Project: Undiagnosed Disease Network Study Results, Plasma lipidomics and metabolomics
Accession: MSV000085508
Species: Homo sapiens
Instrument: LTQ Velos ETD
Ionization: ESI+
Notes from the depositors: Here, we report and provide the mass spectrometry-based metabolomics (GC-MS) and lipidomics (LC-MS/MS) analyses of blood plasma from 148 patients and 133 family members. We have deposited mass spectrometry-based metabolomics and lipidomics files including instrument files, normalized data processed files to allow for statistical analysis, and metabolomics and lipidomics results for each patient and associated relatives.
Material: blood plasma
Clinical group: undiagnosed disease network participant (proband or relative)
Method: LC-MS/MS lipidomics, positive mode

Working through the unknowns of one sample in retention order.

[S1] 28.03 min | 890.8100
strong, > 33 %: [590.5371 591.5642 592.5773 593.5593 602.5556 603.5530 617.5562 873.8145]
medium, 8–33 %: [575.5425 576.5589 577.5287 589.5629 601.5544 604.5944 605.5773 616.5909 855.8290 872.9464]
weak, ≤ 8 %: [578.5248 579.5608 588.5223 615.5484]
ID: Ion formula probably C56H106NO6+. What was isolated is the M+2 isotope of that ion.

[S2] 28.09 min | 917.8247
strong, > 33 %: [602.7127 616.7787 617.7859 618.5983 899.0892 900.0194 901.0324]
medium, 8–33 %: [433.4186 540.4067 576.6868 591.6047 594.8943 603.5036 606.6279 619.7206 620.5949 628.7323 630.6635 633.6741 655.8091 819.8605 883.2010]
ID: Ion formula probably C57H109N2O6+. A better scan would help confirm this.

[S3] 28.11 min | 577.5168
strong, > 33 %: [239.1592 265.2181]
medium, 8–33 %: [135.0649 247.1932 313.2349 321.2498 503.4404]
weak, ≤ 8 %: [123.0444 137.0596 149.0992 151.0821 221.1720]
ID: Ion formula probably C37H69O4+. A better scan would help confirm this.

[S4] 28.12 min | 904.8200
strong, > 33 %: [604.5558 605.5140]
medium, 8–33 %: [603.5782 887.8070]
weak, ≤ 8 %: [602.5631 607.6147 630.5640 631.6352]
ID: Ion formula probably C57H108NO6+. What was isolated is the M+2 isotope of that ion.

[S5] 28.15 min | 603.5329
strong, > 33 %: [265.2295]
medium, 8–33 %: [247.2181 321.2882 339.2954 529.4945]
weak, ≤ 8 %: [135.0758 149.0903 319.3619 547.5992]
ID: Ion formula probably C39H71O4+. Much of the strong signal is not assigned to this ion.

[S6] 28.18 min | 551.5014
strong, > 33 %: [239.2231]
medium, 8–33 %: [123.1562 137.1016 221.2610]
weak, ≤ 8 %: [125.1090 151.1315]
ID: The ion is C35H67O4+. A better scan would help confirm this.

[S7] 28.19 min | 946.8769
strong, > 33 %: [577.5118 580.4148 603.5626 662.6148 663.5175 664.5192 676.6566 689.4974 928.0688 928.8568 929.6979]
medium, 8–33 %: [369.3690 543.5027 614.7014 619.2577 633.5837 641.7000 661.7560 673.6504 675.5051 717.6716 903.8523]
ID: Ion formula probably C60H116NO6+.

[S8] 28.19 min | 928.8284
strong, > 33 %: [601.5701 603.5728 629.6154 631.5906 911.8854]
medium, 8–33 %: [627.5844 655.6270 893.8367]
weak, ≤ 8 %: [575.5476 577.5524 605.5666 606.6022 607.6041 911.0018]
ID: Ion formula probably C59H110NO6+. A better scan would help confirm this.

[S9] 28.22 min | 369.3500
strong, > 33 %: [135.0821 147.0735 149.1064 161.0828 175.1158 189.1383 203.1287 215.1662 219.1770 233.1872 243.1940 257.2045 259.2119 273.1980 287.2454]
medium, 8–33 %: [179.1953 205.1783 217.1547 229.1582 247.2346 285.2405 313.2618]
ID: Ion formula probably C27H45+. A better scan would help confirm this. Much of the strong signal is not assigned to this ion.

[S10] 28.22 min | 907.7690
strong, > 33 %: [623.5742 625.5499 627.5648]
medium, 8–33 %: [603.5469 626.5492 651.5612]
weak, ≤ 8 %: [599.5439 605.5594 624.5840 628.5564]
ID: Likely formula C57H104O6 ([M+Na]+, ion C57H104NaO6+). A better scan would help confirm this.
Fragment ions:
- 603.5469 C41H72NaO+
- 625.5499 C40H74NaO3+

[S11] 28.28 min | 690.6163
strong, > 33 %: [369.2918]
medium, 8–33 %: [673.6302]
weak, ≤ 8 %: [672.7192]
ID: Ion formula probably C47H80NO2+. A better scan would help confirm this. Much of the strong signal is not assigned to this ion.

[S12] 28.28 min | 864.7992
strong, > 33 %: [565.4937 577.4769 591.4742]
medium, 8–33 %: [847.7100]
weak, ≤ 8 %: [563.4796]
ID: The ion is C54H106NO6+. A better scan would help confirm this. Much of the strong signal is not assigned to this ion.

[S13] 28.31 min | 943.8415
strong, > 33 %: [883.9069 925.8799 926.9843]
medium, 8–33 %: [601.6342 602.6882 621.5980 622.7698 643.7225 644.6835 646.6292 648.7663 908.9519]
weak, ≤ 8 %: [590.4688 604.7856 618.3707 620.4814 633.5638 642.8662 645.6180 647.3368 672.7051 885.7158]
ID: Ion formula probably C59H111N2O6+. Another ion of the same compound would help confirm this.

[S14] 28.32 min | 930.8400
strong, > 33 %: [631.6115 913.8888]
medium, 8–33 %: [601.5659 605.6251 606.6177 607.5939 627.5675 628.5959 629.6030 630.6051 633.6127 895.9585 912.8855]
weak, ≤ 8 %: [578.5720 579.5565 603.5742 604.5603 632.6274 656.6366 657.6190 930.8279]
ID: Ion formula probably C59H110NO6+. What was isolated is the M+2 isotope of that ion.

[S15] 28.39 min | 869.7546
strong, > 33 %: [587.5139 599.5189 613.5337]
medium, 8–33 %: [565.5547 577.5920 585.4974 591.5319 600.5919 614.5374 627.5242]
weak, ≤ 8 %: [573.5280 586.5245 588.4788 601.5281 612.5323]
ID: The ion is C54H102NaO6+. A better scan would help confirm this.
